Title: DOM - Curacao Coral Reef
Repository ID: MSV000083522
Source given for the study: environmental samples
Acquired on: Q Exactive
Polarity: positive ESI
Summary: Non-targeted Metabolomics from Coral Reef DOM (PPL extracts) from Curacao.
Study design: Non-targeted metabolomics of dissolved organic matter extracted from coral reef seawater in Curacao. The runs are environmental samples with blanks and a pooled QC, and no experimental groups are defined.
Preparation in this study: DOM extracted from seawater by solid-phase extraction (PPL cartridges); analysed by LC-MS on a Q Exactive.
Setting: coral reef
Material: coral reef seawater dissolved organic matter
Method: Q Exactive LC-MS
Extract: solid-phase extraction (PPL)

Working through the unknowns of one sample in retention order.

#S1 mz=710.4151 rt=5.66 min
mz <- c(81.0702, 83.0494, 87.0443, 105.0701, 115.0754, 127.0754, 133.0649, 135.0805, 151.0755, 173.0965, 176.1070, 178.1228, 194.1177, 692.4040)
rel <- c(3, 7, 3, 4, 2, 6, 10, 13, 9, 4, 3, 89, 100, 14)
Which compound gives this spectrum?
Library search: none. Candidate ion formulas, none certain: C34H64NO12S+, score 0.85. Top candidate: [M+H]+ of C34H63NO12S. Assuming C34H64NO12S+: main product ions: 692.4040 C34H62NO11S+, 194.1177 C11H16NO2+, 178.1228 C11H16NO+, 173.0965 C12H13O+, 151.0755 C9H11O2+, 135.0805 C9H11O+, 133.0649 C9H9O+, 127.0754 C7H11O2+, 105.0701 C8H9+, 83.0494 C5H7O+. Mass differences fit H2O to 692.4040.

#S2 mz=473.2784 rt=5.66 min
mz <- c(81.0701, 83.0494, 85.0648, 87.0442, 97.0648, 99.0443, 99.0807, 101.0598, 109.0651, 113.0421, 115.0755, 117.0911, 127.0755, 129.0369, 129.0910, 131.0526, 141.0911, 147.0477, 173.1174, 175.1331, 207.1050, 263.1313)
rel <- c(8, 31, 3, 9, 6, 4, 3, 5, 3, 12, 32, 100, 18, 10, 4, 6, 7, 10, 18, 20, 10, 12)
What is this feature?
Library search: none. No formula scored well. By mass alone: 173.1174 C9H17O3+, 141.0911 C8H13O2+, 127.0755 C7H11O2+, 117.0911 C6H13O2+, 115.0755 C6H11O2+, 101.0598 C5H9O2+, 97.0648 C6H9O+, 87.0442 C4H7O2+, 83.0494 C5H7O+, 81.0701 C6H9+.

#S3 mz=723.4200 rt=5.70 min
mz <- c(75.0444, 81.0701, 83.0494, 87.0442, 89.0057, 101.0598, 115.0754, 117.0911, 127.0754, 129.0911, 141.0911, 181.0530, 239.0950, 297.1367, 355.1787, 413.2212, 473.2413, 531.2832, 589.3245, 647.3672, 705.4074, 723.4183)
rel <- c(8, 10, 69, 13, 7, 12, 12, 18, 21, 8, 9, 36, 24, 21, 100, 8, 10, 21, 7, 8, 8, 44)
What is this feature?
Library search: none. Candidate ion formulas, none certain: C32H67O15S+, score 0.67. Top candidate: [M+H]+ of C32H66O15S. Assuming C32H67O15S+: main product ions: 705.4074 C32H65O14S+, 647.3672 C29H59O13S+, 589.3245 C26H53O12S+, 531.2832 C23H47O11S+, 473.2413 C20H41O10S+, 413.2212 C18H37O8S+, 355.1787 C15H31O7S+, 297.1367 C12H25O6S+, 239.0950 C9H19O5S+, 181.0530 C6H13O4S+, 141.0911 C8H13O2+, 129.0911 C7H13O2+, 127.0754 C7H11O2+, 117.0911 C6H13O2+, 115.0754 C6H11O2+, 101.0598 C5H9O2+, 89.0057 C3H5OS+, 87.0442 C4H7O2+, 83.0494 C5H7O+, 81.0701 C6H9+, 75.0444 C3H7O2+.

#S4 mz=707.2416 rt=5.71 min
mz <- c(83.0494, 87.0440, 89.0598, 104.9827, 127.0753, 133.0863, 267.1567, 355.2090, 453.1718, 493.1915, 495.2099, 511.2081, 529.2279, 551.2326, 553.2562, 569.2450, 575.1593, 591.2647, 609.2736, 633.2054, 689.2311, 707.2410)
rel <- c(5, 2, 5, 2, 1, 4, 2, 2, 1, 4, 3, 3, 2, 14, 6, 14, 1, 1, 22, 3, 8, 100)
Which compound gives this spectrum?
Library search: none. No formula scored well. Mass differences fit H2O to 689.2311. By mass alone: 133.0863 C6H13O3+, 127.0753 C7H11O2+, 89.0598 C4H9O2+, 87.0440 C4H7O2+, 83.0494 C5H7O+. Often a marker: 133.0863 (polyethylene glycol unit), 89.0598 (polyethylene glycol unit); isomers are possible.

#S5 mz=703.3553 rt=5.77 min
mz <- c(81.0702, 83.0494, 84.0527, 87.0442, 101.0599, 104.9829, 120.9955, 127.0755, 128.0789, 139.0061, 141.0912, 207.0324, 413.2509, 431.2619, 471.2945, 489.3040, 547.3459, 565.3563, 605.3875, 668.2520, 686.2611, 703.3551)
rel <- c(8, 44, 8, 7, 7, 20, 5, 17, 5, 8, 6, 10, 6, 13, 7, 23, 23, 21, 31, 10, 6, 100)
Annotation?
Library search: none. No formula scored well. By mass alone: 141.0912 C8H13O2+, 127.0755 C7H11O2+, 101.0599 C5H9O2+, 87.0442 C4H7O2+, 83.0494 C5H7O+, 81.0702 C6H9+.

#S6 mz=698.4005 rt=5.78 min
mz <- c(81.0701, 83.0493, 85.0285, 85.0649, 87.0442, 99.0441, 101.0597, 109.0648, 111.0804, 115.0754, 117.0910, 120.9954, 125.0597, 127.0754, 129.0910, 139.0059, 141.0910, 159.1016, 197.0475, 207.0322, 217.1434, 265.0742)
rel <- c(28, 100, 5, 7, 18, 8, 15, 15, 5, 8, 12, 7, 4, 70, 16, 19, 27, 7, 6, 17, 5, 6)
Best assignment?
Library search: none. No formula scored well. By mass alone: 159.1016 C8H15O3+, 141.0910 C8H13O2+, 129.0910 C7H13O2+, 127.0754 C7H11O2+, 117.0910 C6H13O2+, 115.0754 C6H11O2+, 109.0648 C7H9O+, 101.0597 C5H9O2+, 99.0441 C5H7O2+, 87.0442 C4H7O2+, 85.0649 C5H9O+, 85.0285 C4H5O2+, 83.0493 C5H7O+, 81.0701 C6H9+.

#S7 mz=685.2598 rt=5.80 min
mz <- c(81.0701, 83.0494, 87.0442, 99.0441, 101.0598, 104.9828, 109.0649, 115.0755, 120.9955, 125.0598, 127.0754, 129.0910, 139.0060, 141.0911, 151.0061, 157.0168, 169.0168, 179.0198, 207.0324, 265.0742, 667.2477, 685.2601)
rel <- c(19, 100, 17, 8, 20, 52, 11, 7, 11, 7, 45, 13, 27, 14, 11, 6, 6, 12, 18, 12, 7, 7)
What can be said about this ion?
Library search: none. Candidate ion formulas, none certain: C28H50N2O11PS2+, score 0.08. By mass alone: 141.0911 C8H13O2+, 129.0910 C7H13O2+, 127.0754 C7H11O2+, 125.0598 C7H9O2+, 115.0755 C6H11O2+, 109.0649 C7H9O+, 101.0598 C5H9O2+, 99.0441 C5H7O2+, 87.0442 C4H7O2+, 83.0494 C5H7O+, 81.0701 C6H9+.

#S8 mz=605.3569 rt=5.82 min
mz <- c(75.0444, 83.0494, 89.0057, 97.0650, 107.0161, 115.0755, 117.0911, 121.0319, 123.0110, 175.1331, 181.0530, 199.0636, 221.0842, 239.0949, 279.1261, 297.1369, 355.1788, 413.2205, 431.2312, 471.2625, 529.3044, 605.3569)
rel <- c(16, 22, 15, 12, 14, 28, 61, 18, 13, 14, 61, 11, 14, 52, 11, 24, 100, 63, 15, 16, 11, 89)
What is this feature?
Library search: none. Candidate ion formulas, none certain: C27H57O12S+, score 0.12. By mass alone: 117.0911 C6H13O2+, 115.0755 C6H11O2+, 97.0650 C6H9O+, 83.0494 C5H7O+, 75.0444 C3H7O2+.

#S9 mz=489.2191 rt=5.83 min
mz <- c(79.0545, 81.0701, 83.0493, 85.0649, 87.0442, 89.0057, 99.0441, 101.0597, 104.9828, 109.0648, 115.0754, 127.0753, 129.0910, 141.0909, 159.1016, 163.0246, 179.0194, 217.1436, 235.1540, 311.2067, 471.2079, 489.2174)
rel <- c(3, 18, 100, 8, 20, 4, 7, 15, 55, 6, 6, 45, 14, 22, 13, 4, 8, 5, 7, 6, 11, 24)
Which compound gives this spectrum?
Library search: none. Candidate ion formulas, none certain: C20H41O9S2+, score 0.82. Top candidate: [M+H]+ of C20H40O9S2. Assuming C20H41O9S2+: fragments: 471.2079 C20H39O8S2+, 311.2067 C14H31O7+, 217.1436 C11H21O4+, 159.1016 C8H15O3+, 141.0909 C8H13O2+, 129.0910 C7H13O2+, 127.0753 C7H11O2+, 115.0754 C6H11O2+, 109.0648 C7H9O+, 101.0597 C5H9O2+, 99.0441 C5H7O2+, 89.0057 C3H5OS+, 87.0442 C4H7O2+, 85.0649 C5H9O+, 83.0493 C5H7O+, 81.0701 C6H9+. Mass differences fit H2O to 471.2079.

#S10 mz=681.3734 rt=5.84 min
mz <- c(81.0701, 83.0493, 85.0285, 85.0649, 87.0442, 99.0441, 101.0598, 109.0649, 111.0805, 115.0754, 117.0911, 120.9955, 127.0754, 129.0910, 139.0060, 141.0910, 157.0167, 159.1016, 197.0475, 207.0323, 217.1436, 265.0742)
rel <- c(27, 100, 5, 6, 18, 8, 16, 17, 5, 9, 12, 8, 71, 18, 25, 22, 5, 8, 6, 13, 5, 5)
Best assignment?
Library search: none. No formula scored well. By mass alone: 159.1016 C8H15O3+, 141.0910 C8H13O2+, 129.0910 C7H13O2+, 127.0754 C7H11O2+, 117.0911 C6H13O2+, 115.0754 C6H11O2+, 109.0649 C7H9O+, 101.0598 C5H9O2+, 99.0441 C5H7O2+, 87.0442 C4H7O2+, 85.0649 C5H9O+, 83.0493 C5H7O+, 81.0701 C6H9+.

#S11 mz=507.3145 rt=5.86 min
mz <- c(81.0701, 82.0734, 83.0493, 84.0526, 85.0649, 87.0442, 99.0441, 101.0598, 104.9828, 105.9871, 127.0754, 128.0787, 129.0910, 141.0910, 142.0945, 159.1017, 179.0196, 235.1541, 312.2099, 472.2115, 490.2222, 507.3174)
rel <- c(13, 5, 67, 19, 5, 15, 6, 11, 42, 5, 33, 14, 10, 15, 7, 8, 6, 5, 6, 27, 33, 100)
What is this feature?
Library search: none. No formula scored well. By mass alone: 159.1017 C8H15O3+, 141.0910 C8H13O2+, 129.0910 C7H13O2+, 127.0754 C7H11O2+, 101.0598 C5H9O2+, 99.0441 C5H7O2+, 87.0442 C4H7O2+, 85.0649 C5H9O+, 83.0493 C5H7O+, 81.0701 C6H9+.

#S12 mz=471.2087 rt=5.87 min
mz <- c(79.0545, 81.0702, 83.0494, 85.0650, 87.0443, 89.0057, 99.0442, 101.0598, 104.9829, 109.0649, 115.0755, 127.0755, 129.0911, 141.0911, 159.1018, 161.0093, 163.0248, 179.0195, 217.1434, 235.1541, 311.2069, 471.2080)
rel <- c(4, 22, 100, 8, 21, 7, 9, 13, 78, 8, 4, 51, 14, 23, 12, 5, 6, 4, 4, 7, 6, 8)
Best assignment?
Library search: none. No formula scored well. By mass alone: 159.1018 C8H15O3+, 141.0911 C8H13O2+, 129.0911 C7H13O2+, 127.0755 C7H11O2+, 109.0649 C7H9O+, 101.0598 C5H9O2+, 99.0442 C5H7O2+, 87.0443 C4H7O2+, 85.0650 C5H9O+, 83.0494 C5H7O+, 81.0702 C6H9+.

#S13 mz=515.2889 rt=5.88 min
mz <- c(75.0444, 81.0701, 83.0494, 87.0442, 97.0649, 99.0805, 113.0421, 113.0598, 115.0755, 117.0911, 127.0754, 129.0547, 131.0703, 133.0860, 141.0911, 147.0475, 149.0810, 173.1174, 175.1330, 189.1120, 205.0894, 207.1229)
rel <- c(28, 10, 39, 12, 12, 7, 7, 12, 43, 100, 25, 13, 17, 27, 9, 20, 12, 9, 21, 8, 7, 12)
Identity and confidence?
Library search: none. Candidate ion formulas, none certain: C23H47O10S+, score 0.20. By mass alone: 173.1174 C9H17O3+, 149.0810 C6H13O4+, 141.0911 C8H13O2+, 133.0860 C6H13O3+, 131.0703 C6H11O3+, 129.0547 C6H9O3+, 127.0754 C7H11O2+, 117.0911 C6H13O2+, 115.0755 C6H11O2+, 113.0598 C6H9O2+, 99.0805 C6H11O+, 97.0649 C6H9O+, 87.0442 C4H7O2+, 83.0494 C5H7O+, 81.0701 C6H9+, 75.0444 C3H7O2+. Often a marker: 133.0860 (polyethylene glycol unit); isomers are possible.

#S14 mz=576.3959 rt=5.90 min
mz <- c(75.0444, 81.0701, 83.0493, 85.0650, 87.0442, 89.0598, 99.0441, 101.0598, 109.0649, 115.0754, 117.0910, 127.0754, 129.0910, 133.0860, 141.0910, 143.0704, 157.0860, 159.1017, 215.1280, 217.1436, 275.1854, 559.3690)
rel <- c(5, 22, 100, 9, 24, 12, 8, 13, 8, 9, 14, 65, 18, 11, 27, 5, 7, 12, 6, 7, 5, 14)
assignment <- c("C3H7O2+", "C6H9+", "C5H7O+", "C5H9O+", "C4H7O2+", "C4H9O2+", "C5H7O2+", "C5H9O2+", "C7H9O+", "C6H11O2+", "C6H13O2+", "C7H11O2+", "C7H13O2+", "C6H13O3+", "C8H13O2+", "C7H11O3+", "C8H13O3+", "C8H15O3+", "C11H19O4+", "C11H21O4+", "C14H27O5+", "C26H55O12+ (loss of NH3)")
Best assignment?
Likely formula C26H54O12 ([M+NH4]+, ion C26H58NO12+). Confidence 0.83.

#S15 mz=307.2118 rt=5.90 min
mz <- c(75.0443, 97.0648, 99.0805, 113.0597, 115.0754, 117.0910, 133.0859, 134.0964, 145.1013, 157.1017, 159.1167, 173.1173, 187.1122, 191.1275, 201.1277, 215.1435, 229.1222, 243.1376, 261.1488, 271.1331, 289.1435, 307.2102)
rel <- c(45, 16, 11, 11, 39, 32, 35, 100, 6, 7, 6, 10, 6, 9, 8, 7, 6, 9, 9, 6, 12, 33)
assignment <- c("C3H7O2+", "C6H9O+", "C6H11O+", "C6H9O2+", "C6H11O2+", "C6H13O2+", "C6H13O3+", NA, "C11H13+", "C12H13+", "C12H15+", "C9H17O3+", NA, "C9H19O4+", NA, NA, NA, NA, NA, NA, NA, "precursor")
Identity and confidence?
Best ion formula, uncertain: C15H31O6+. Confidence 0.56.
